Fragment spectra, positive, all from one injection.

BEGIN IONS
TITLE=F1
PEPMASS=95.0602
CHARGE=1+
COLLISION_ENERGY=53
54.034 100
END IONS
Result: The ion is C5H7N2+. A better scan would help confirm this. RT 32.5 min.

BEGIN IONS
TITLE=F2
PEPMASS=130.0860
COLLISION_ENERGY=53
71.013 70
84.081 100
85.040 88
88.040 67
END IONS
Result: Precursor loses C3H6 to 88.040, CH2O2 to 84.081, C3H9N to 71.013. Likely formula C6H11NO2 ([M+H]+, ion C6H12NO2+). RT 32.5 min.

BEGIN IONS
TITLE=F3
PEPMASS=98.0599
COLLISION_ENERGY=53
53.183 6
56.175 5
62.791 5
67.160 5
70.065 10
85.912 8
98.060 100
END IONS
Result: Precursor loses CO to 70.065. The ion is C5H8NO+. A better scan would help confirm this. RT 32.5 min.

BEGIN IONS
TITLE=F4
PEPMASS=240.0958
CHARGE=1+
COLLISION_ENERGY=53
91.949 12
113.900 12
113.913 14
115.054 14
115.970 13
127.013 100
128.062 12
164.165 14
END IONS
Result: The ion is C13H17ClNO+. The selected precursor is its M+2 isotope peak. RT 32.5 min.

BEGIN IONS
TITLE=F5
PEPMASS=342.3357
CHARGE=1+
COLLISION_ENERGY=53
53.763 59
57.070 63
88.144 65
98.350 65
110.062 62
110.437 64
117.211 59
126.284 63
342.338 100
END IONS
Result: The ion is C21H44NO2+. A better scan would help confirm this. Some main peaks are unassigned, so the spectrum may be mixed. RT 32.5 min.

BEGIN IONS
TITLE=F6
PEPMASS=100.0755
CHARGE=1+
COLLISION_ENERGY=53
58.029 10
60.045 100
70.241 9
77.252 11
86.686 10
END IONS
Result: Precursor loses C3H6 to 58.029. Main product ions: 60.045 C2H6NO+, 58.029 C2H4NO+. The ion is C5H10NO+. RT 32.5 min.

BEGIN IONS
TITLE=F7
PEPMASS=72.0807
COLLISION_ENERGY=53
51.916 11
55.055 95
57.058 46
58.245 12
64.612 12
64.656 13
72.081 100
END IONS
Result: Precursor loses NH3 to 55.055. Likely formula C4H9N ([M+H]+, ion C4H10N+). RT 32.5 min.
Chance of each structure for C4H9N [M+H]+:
Pyrrolidine, C1CCNC1: 26%
not listed: 74%

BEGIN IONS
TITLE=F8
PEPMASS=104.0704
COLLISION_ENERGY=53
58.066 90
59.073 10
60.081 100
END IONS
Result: Precursor loses CO2 to 60.081, CH2O2 to 58.066. Assigned ions: 60.081 C3H10N+, 58.066 C3H8N+. Likely formula C4H9NO2 ([M+H]+, ion C4H10NO2+). The spectrum may be mixed. RT 32.5 min.

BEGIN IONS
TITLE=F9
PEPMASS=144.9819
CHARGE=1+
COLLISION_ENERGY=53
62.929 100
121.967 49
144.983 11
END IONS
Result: Likely inorganic or metal-containing ion. RT 32.5 min.

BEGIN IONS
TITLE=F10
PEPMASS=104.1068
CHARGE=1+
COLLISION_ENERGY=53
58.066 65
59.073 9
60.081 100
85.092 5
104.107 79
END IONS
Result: Precursor loses C2H6O to 58.066. Main product ions: 60.081 C3H10N+, 58.066 C3H8N+. Tentatively Choline, C[N+](C)(C)CCO (C5H14NO, [M]+). Likely class: Organonitrogen compounds. RT 32.5 min.
Chance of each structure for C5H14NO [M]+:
Choline, C[N+](C)(C)CCO: 67%
not listed: 33%

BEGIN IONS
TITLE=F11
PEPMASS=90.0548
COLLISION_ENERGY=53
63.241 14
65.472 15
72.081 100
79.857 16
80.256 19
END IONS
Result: The ion is C3H8NO2+. A better scan would help confirm this. Some main peaks are unassigned, so the spectrum may be mixed. RT 32.5 min.

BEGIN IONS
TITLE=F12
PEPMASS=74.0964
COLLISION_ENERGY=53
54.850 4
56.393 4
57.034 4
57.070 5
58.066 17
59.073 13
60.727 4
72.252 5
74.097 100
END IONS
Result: Precursor loses NH3 to 57.070. Assigned ions: 58.066 C3H8N+, 57.070 C4H9+. The ion is C4H12N+. RT 32.5 min.
Chance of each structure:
Tetramethylammonium, C[N+](C)(C)C as [M]+: 30%
N,N-Dimethylethylamine, CCN(C)C as [M+H]+: 9%
not listed: 61%

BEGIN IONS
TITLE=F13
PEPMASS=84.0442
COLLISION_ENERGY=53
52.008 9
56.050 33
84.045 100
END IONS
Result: Precursor loses CO to 56.050. Likely formula C4H5NO ([M+H]+, ion C4H6NO+). A better scan would help confirm this. The spectrum may be mixed. RT 32.5 min.

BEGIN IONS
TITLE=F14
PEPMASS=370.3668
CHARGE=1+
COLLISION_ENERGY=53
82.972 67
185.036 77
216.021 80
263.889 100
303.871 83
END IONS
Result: Ion formula probably C23H48NO2+. A better scan would help confirm this. Some main peaks are unassigned, so the spectrum may be mixed. RT 32.5 min.

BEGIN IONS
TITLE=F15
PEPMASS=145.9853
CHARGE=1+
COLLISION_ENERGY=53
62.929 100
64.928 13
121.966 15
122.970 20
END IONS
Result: Likely inorganic or metal-containing ion. RT 32.5 min.

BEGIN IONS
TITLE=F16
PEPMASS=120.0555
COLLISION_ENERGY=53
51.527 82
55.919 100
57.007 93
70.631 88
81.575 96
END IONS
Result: Ion formula probably C6H6N3+. A better scan would help confirm this. Some main peaks are unassigned, so the spectrum may be mixed. RT 32.5 min.

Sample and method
Sample origin: Rattus norvegicus
Acquired on: Thermo Q Exactive Orbitrap
Preparation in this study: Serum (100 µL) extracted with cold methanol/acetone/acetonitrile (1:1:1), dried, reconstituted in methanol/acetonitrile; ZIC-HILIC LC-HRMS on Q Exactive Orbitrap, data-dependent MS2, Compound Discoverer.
Health: control (group housed)
Time: 3 weeks treatment
Dose: 15 mg/kg/day
Treatment: fluoxetine
Material: serum
Data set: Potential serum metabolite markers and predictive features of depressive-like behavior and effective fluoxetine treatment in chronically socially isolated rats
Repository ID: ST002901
